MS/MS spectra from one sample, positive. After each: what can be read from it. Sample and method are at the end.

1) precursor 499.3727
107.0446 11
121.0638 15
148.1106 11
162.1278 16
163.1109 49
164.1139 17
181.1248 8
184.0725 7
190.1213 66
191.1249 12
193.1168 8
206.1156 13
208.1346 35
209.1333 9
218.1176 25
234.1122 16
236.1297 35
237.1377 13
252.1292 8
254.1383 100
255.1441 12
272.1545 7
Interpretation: Small ions: 163.1109 C11H15O+, 148.1106 C10H14N+. No confident formula. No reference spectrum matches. Eluted at 523 s.

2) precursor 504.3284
163.1094 11
164.1133 6
165.1271 6 C11H17O+
190.1212 19 C12H16NO+
191.1041 4
208.1322 8 C12H18NO2+
216.0950 6
228.1165 4
236.1279 20
249.1039 4
252.1217 7 C13H18NO4+
253.1273 4
254.1367 16 C13H20NO4+
255.1414 4
263.0412 7
330.1583 4
332.1843 20
388.2541 5 C22H37NaO4+•
392.2010 21 C19H31NNaO6+
444.3090 40 C27H42NO4+ (loss of H5NaO2)
445.3117 18
504.3291 100 precursor
Interpretation: Best ion formula, uncertain: C27H47NNaO6+. (p = 0.61). Eluted at 524 s.

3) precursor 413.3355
95.0904 10
107.0719 10 C7H9N+•
121.1006 11 C9H13+
134.0934 21
136.1101 100 C9H14N+
137.1126 16
150.0889 51
155.1068 28
159.0788 8 C11H11O+
162.1418 8
164.1026 37
168.0996 24
182.1128 38
183.1172 10
186.1186 12
190.0862 8
192.1004 17 C11H14NO2+
200.1239 17
210.1102 47 C11H16NO3+
211.1176 13 C11H17NO3+•
228.1221 61 C11H18NO4+
259.9877 8
Interpretation: Best ion formula, uncertain: C23H45N2O4+. This scan alone may not settle the call. (p = 0.76). Eluted at 525 s.

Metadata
Organism or sample type: Homo sapiens
Acquired on: maXis
Preparation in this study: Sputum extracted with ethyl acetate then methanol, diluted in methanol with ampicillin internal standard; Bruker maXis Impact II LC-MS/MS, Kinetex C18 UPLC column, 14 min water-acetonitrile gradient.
This injection: extract: ethyl acetate and methanol; clinical group: cystic fibrosis; method: Bruker maXis Impact II, C18 reversed-phase LC-MS/MS; material: sputum
Title: Longitudinal CF Sputum Samples
